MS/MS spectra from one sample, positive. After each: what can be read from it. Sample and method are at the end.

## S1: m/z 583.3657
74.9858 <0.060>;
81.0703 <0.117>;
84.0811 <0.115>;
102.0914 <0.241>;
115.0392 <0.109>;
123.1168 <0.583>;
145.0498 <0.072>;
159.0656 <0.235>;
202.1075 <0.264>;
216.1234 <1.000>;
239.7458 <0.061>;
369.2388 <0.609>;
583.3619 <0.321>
Small ions: 123.1168 C9H15+, 115.0392 C5H7O3+, 84.0811 C5H10N+, 81.0703 C6H9+. No formula scored well. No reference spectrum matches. RT = 162 s

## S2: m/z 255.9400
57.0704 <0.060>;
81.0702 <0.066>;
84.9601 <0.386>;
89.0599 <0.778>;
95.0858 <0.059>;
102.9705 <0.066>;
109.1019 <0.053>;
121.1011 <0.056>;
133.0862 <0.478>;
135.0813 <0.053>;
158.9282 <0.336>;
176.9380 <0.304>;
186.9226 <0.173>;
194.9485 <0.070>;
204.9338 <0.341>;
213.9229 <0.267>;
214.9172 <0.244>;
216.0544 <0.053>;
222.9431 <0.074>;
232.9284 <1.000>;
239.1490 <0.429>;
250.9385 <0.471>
Reads as inorganic or metal-containing ion. (p = 0.80). RT = 64 s

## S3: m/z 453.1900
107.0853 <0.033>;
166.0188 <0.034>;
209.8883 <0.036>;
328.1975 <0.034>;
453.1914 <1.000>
Composition C24H30NaO7+; not identified further. Another ion of the same compound would help confirm this. RT = 178 s

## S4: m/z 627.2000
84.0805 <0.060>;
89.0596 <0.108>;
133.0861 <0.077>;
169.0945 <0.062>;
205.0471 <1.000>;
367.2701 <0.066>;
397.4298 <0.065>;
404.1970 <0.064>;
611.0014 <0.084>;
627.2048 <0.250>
Small ions: 89.0596 C4H9O2+, 84.0805 C5H10N+. No formula scored well. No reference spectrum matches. RT = 151 s

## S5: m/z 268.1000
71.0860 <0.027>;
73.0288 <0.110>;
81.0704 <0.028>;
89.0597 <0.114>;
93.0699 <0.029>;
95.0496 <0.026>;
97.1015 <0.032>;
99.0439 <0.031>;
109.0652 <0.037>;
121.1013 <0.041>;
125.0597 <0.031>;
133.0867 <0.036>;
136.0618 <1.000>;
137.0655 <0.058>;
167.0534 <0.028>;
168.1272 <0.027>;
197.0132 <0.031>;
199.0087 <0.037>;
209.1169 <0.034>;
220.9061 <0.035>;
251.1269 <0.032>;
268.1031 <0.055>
Small ions: 89.0597 C4H9O2+, 73.0288 C3H5O2+. No formula scored well. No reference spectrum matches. RT = 24 s

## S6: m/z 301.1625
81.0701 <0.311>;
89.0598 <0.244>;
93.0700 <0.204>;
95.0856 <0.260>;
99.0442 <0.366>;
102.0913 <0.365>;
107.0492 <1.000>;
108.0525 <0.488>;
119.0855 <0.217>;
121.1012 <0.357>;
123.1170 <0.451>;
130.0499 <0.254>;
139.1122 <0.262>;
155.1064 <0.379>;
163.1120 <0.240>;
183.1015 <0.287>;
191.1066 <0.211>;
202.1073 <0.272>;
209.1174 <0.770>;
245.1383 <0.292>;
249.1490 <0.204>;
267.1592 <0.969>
Tentative composition C15H25O6+. This scan alone may not settle the call. (p = 0.61). RT = 136 s.
Peak formulas, by exact mass: 81.0701: C6H9+; 89.0598: C4H9O2+; 93.0700: C7H9+; 95.0856: C7H11+; 99.0442: C5H7O2+; 107.0492: C7H7O+; 119.0855: C9H11+; 121.1012: C9H13+; 123.1170: C9H15+; 139.1122: C9H15O+; 155.1064: C9H15O2+; 163.1120: C11H15O+; 183.1015: C10H15O3+; 191.1066: C12H15O2+; 209.1174: C12H17O3+ loss of C3H8O3; 245.1383: C12H21O5+ loss of C3H4O

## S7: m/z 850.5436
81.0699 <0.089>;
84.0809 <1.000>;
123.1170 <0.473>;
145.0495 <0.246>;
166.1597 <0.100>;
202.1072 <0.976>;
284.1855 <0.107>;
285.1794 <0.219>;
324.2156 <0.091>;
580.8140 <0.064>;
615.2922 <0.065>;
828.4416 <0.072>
Small ions: 166.1597 C11H20N+, 123.1170 C9H15+, 84.0809 C5H10N+, 81.0699 C6H9+. Often a marker: 84.0809 (lysine or pipecolate immonium); isomers are possible. No formula scored well. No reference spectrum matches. RT = 120 s

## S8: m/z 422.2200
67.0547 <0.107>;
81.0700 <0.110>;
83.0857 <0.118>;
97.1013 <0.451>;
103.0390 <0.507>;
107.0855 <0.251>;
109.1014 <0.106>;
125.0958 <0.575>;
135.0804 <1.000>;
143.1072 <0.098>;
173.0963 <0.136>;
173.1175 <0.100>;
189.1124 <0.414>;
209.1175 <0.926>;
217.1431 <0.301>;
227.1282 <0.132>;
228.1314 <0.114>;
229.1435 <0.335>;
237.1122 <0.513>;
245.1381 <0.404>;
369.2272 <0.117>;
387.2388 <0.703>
Tentative composition C22H32NO7+. This scan alone may not settle the call. (p = 0.70). RT = 181 s.
Possible structures for C22H28O7 [M+NH4]+ (probability): CC(C)(c1ccc(OCC(O)CO)cc1)c1ccc(OCC(O)COC=O)cc1 (in silico) 0.12; other 0.88
Peak formulas, by exact mass: 67.0547: C5H7+; 81.0700: C6H9+; 83.0857: C6H11+; 97.1013: C7H13+; 103.0390: C4H7O3+; 107.0855: C8H11+; 109.1014: C8H13+; 125.0958: C8H13O+; 135.0804: C9H11O+; 143.1072: C8H15O2+; 173.0963: C12H13O+; 173.1175: C9H17O3+; 189.1124: C9H17O4+; 209.1175: C12H17O3+; 217.1431: C11H21O4+; 227.1282: C12H19O4+; 229.1435: C12H21O4+; 237.1122: C13H17O4+; 245.1381: C12H21O5+

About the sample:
MS platform: Q Exactive
Study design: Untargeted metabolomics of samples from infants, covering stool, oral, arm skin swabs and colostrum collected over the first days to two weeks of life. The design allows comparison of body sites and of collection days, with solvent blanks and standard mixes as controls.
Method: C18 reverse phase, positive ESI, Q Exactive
Run type: blank
